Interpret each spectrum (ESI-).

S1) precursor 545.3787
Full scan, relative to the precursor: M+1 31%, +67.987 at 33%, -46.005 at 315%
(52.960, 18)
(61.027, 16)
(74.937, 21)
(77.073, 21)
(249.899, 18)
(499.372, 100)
Precursor loses CH2O2 to 499.372. Tentative formulas, best first: C32H53N2O3S- 0.13. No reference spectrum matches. RT 15.7 min. Collision energy 21.5.

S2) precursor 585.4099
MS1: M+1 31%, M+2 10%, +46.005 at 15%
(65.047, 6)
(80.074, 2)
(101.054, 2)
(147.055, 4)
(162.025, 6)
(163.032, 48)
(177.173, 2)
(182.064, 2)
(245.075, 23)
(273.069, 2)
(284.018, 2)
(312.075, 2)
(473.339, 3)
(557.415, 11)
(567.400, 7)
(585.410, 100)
Precursor loses H2O to 567.400, CO to 557.415. No confident formula. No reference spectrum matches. RT 15.1 min. Collision energy 21.5.

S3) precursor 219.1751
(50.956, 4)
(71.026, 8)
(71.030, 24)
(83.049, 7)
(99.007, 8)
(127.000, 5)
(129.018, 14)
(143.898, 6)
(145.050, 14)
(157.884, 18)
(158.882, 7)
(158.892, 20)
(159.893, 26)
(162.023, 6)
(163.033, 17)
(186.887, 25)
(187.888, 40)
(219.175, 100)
Likely inorganic or metal-containing ion. Confidence 0.80. The spectrum may be mixed. RT 14.9 min. Collision energy 21.5.

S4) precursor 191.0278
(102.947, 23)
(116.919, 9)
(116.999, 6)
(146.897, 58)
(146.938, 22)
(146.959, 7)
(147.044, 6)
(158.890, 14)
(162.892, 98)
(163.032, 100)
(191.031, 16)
Likely inorganic or metal-containing ion. Confidence 0.80. The spectrum may be mixed. RT 15.0 min. Collision energy 21.5.

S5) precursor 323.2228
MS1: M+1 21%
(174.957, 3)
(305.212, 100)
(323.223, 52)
Likely formula C19H32O4 ([M-H]-, ion C19H31O4-). Confidence 0.85. RT 15.1 min. Collision energy 21.5.
Peak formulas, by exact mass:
323.223: C19H31O4- precursor
305.212: C19H29O3- (H2O lost)

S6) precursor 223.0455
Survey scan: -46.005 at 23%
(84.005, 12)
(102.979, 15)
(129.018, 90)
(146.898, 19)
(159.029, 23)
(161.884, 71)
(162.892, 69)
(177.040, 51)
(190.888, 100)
Likely inorganic or metal-containing ion. Confidence 0.80. RT 14.8 min. Collision energy 21.5.

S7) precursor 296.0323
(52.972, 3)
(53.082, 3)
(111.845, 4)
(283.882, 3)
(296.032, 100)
Likely inorganic or metal-containing ion. Confidence 0.65. RT 14.9 min. Collision energy 21.5.

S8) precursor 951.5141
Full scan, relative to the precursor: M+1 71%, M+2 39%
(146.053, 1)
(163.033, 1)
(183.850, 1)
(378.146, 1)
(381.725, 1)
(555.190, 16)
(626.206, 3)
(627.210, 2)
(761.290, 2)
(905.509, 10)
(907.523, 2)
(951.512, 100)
Precursor loses CO2 to 907.523, CH2O2 to 905.509. No confident formula. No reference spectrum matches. RT 15.4 min. Collision energy 21.5.

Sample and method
Species: Solanum lycopersicum
MS platform: Thermo Q Exactive Plus Orbitrap
Strain: Moneymaker
Extract: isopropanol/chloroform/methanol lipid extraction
Material: roots
Method: C30 reversed phase, negative mode
Treatment: control (no waterlogging)
Sample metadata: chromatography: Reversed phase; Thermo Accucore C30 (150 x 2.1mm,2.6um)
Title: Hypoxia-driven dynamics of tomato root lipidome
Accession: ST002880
